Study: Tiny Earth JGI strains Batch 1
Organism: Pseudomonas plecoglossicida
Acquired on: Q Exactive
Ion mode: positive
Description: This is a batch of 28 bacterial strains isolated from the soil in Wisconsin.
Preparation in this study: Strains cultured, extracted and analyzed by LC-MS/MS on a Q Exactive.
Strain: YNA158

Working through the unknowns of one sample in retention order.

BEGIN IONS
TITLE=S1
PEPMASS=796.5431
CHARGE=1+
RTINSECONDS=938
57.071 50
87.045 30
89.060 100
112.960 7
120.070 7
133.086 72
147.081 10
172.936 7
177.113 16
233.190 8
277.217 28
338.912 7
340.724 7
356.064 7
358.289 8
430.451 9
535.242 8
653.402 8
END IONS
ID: C40H78NO14+; most likely C40H74O14 as [M+NH4]+. No structure assigned.
Peaks:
  57.071 = C4H9+
  87.045 = C4H7O2+
  89.060 = C4H9O2+
  133.086 = C6H13O3+
  147.081 = C10H11O+
  177.113 = C8H17O4+
  233.190 = C16H25O+
  277.217 = C18H29O2+
Candidates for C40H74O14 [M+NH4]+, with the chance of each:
  Triton X-100.13, CC(C)(C)CC(C)(C)c1ccc(OCCOCCOCCOCCOCCOCCOCCOCCOCCOCCOCCOCCOCCO)cc1, p=49%
  CCCCCCCCc1ccc(OCCOCCOCCOCCOCCOCCOCCOCCOCCOCCOCCOCCOCCO)cc1, p=20%
  something else, p=31%

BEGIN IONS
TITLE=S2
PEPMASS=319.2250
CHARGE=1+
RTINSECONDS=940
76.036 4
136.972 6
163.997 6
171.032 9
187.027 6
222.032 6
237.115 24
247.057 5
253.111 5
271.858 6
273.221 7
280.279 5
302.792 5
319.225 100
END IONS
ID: Ion formula C18H32NaO3+; adduct and structure open. Another ion of the same compound would help confirm this.

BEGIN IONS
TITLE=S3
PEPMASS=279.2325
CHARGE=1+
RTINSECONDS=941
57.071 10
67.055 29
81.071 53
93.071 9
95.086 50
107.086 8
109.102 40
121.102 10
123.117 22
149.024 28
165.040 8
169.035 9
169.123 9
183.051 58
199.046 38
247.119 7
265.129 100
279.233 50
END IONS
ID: C18H31O2+; most likely C18H30O2 as [M+H]+. No structure assigned.

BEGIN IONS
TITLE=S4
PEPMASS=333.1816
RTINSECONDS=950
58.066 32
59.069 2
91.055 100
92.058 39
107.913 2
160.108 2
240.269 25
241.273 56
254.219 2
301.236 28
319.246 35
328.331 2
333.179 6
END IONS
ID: Tentative composition C18H25N2O4+.
Peaks:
  58.066 = C3H8N+
  91.055 = C7H7+
  333.179 = precursor

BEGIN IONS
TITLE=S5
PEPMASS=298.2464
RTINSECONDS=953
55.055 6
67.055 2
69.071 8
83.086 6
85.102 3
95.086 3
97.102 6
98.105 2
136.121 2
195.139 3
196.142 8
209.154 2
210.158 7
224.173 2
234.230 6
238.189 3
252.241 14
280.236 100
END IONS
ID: Losses from the precursor: H2O to 280.236, CH2O2 to 252.241. By mass alone: 97.102 C7H13+, 83.086 C6H11+.

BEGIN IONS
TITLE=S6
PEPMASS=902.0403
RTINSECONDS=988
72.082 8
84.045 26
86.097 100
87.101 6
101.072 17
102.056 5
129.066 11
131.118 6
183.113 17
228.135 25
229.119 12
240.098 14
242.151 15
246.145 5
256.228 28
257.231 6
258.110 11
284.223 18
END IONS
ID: By mass alone: 131.118 C6H15N2O+, 129.066 C5H9N2O2+, 102.056 C4H8NO2+, 101.072 C4H9N2O+, 86.097 C5H12N+, 84.045 C4H6NO+.

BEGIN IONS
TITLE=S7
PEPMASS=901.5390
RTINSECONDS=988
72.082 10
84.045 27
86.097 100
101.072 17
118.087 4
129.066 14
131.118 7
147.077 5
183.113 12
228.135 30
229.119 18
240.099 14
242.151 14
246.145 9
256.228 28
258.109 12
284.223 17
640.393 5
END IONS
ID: By mass alone: 131.118 C6H15N2O+, 129.066 C5H9N2O2+, 101.072 C4H9N2O+, 86.097 C5H12N+, 84.045 C4H6NO+.

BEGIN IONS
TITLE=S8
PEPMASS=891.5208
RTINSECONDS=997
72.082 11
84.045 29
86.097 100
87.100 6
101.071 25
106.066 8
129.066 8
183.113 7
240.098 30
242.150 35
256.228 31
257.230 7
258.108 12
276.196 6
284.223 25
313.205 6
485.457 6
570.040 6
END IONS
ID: By mass alone: 129.066 C5H9N2O2+, 106.066 C7H8N+, 101.071 C4H9N2O+, 86.097 C5H12N+, 84.045 C4H6NO+.

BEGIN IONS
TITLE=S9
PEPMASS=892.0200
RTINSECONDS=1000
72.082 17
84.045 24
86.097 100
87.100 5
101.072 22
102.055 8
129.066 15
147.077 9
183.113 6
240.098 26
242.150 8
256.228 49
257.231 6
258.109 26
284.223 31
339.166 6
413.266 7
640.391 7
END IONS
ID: By mass alone: 147.077 C5H11N2O3+, 129.066 C5H9N2O2+, 102.055 C4H8NO2+, 101.072 C4H9N2O+, 86.097 C5H12N+, 84.045 C4H6NO+.

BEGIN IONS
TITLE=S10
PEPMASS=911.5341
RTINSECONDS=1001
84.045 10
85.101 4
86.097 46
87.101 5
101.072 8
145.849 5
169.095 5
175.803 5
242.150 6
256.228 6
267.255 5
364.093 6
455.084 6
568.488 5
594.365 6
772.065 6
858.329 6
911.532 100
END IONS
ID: By mass alone: 101.072 C4H9N2O+, 86.097 C5H12N+, 84.045 C4H6NO+.

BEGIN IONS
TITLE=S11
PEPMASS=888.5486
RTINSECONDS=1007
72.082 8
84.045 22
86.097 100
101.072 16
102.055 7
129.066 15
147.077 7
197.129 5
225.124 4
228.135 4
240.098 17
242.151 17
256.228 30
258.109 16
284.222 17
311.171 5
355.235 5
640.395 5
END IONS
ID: By mass alone: 147.077 C5H11N2O3+, 129.066 C5H9N2O2+, 102.055 C4H8NO2+, 101.072 C4H9N2O+, 86.097 C5H12N+, 84.045 C4H6NO+.

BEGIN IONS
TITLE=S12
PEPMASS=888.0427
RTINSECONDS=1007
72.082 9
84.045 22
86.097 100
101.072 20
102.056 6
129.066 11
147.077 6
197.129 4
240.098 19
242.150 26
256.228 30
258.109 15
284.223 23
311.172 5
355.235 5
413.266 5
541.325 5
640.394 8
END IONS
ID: By mass alone: 147.077 C5H11N2O3+, 129.066 C5H9N2O2+, 102.056 C4H8NO2+, 101.072 C4H9N2O+, 86.097 C5H12N+, 84.045 C4H6NO+.

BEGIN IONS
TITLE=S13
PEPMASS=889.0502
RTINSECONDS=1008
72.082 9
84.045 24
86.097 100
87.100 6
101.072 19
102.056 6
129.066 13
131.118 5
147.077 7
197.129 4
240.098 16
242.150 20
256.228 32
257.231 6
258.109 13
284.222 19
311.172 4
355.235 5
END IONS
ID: By mass alone: 147.077 C5H11N2O3+, 129.066 C5H9N2O2+, 102.056 C4H8NO2+, 101.072 C4H9N2O+, 86.097 C5H12N+, 84.045 C4H6NO+.

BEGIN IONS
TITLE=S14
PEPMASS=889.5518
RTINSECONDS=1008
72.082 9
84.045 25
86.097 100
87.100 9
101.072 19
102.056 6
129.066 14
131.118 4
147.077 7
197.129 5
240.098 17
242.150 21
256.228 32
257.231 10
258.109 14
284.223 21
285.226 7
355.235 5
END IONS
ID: By mass alone: 147.077 C5H11N2O3+, 129.066 C5H9N2O2+, 102.056 C4H8NO2+, 101.072 C4H9N2O+, 86.097 C5H12N+, 84.045 C4H6NO+.

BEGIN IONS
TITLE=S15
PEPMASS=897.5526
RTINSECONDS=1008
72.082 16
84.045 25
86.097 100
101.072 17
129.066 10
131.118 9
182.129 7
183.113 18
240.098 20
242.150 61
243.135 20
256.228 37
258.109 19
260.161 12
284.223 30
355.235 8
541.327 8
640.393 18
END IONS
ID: By mass alone: 131.118 C6H15N2O+, 129.066 C5H9N2O2+, 101.072 C4H9N2O+, 86.097 C5H12N+, 84.045 C4H6NO+.
